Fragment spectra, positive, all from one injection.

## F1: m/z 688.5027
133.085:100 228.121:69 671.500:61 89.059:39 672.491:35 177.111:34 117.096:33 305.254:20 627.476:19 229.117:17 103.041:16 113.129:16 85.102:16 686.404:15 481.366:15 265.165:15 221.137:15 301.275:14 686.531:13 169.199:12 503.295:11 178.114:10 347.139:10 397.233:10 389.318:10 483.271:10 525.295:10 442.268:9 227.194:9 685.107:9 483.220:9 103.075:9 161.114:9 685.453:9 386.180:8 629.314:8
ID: Low-mass fragments fit 89.059 C4H9O2+, 85.102 C6H13+. Possible markers: 89.059 (polyethylene glycol unit). Retention time: 397 s.

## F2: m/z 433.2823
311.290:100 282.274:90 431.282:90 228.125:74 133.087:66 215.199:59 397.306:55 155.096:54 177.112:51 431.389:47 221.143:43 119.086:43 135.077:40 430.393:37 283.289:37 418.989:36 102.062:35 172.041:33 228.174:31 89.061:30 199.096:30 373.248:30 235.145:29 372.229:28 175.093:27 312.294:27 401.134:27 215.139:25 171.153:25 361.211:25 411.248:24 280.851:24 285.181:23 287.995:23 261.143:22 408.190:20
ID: Neutral losses: HCl to 397.306. Low-mass fragments fit 89.061 C4H9O2+. Possible markers: 89.061 (polyethylene glycol unit). Retention time: 407 s.

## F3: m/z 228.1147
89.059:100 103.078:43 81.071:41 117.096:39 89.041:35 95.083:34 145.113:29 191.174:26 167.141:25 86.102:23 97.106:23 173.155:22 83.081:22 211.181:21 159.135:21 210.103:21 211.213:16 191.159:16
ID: Neutral losses: H2O to 210.103. Low-mass fragments fit 81.071 C6H9+. Retention time: 421 s.

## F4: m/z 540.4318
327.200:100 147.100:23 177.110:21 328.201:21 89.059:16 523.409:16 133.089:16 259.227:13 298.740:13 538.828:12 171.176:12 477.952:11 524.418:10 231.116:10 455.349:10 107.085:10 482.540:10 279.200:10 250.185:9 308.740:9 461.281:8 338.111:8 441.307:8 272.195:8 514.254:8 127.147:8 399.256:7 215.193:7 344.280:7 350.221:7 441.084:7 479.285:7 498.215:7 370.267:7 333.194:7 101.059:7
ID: Neutral losses: NH3 to 523.409. Low-mass fragments fit 171.176 C11H23O+, 127.147 C9H19+, 89.059 C4H9O2+. Possible markers: 89.059 (polyethylene glycol unit). Retention time: 438 s.

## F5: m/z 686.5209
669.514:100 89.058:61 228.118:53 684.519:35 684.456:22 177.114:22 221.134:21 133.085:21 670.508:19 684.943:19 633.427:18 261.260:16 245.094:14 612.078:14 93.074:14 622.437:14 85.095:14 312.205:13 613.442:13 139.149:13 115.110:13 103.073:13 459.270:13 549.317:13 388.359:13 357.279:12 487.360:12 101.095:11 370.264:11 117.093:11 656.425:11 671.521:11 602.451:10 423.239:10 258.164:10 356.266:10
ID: Low-mass fragments fit 139.149 C10H19+, 117.093 C6H13O2+, 89.058 C4H9O2+. Possible markers: 89.058 (polyethylene glycol unit). Retention time: 456 s.

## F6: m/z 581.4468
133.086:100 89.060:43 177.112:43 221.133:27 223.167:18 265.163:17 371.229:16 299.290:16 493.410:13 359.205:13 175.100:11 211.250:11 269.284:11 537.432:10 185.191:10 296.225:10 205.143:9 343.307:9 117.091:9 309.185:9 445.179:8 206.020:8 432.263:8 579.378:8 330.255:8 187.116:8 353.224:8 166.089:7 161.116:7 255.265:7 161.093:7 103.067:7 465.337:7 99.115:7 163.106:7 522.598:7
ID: Low-mass fragments fit 163.106 C6H15N2O3+, 99.115 C7H15+, 89.060 C4H9O2+. Possible markers: 89.060 (polyethylene glycol unit). Retention time: 459 s.

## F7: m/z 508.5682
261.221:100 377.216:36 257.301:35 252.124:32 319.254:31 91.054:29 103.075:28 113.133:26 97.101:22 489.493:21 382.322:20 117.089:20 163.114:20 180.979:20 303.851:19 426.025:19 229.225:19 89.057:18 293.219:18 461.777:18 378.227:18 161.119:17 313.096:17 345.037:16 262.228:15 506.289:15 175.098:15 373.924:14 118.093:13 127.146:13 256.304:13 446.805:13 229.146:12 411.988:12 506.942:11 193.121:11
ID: Low-mass fragments fit 127.146 C9H19+, 113.133 C8H17+, 97.101 C7H13+. Retention time: 479 s.

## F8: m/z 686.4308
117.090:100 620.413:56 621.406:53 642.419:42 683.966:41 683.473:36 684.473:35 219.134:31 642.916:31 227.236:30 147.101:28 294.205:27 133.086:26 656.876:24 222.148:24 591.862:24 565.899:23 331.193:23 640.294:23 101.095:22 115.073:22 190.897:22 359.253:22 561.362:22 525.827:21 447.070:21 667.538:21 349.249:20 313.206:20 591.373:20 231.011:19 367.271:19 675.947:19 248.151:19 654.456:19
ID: Tentative formulas, best first: C32H64NO14+ (58% of fragment height). Retention time: 493 s.

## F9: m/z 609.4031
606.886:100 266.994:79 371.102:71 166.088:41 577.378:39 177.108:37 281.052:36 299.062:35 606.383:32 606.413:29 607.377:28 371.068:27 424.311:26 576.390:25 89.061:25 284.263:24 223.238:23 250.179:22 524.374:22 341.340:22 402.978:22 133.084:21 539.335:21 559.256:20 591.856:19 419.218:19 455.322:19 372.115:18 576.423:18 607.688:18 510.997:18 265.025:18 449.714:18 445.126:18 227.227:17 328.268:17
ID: Neutral losses: CH4O to 577.378. Low-mass fragments fit 89.061 C4H9O2+. Possible markers: 89.061 (polyethylene glycol unit). Retention time: 496 s.

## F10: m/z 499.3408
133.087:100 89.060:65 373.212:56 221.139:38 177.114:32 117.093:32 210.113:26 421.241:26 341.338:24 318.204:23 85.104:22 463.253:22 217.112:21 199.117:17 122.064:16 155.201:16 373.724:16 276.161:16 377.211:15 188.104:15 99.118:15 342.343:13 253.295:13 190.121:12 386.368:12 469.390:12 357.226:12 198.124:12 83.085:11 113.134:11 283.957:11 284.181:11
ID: Low-mass fragments fit 117.093 C6H13O2+, 113.134 C8H17+, 99.118 C7H15+, 89.060 C4H9O2+, 83.085 C6H11+. Possible markers: 89.060 (polyethylene glycol unit). Retention time: 501 s.

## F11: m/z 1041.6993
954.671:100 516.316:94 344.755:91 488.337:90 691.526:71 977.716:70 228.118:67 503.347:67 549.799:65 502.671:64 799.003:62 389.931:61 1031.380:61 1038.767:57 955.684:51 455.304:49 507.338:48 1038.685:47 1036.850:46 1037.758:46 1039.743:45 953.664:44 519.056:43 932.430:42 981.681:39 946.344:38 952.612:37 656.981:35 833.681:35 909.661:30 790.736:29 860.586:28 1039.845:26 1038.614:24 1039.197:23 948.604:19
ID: Neutral losses: C2H4O2 to 981.681, C5H8O4 to 909.661. Retention time: 502 s.

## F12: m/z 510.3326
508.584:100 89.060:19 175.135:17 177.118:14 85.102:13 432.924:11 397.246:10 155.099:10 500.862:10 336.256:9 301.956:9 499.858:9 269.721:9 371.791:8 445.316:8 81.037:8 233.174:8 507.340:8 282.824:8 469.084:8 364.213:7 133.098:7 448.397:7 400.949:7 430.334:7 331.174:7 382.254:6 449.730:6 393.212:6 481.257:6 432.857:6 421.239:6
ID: Low-mass fragments fit 89.060 C4H9O2+, 85.102 C6H13+. Possible markers: 89.060 (polyethylene glycol unit). Retention time: 502 s.

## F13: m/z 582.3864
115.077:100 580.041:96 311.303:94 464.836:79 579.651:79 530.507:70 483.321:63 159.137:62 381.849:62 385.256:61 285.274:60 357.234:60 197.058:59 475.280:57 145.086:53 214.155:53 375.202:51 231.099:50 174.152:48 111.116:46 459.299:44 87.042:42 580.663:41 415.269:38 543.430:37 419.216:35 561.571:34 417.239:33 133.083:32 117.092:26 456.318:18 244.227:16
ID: Low-mass fragments fit 115.077 C6H11O2+, 111.116 C8H15+. Retention time: 516 s.

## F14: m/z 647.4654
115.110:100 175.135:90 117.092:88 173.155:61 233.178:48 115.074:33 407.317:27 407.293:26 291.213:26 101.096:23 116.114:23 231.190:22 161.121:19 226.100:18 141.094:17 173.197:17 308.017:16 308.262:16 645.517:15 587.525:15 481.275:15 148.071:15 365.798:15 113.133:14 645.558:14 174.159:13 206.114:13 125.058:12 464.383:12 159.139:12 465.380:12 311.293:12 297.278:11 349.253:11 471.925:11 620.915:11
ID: Low-mass fragments fit 117.092 C6H13O2+, 113.133 C8H17+. Retention time: 557 s.

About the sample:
Organism or sample type: Homo sapiens
Mass spectrometer: maXis
Preparation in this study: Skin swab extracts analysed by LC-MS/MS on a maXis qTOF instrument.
This injection: material: skin swab extract
Data set: skin swabs
MassIVE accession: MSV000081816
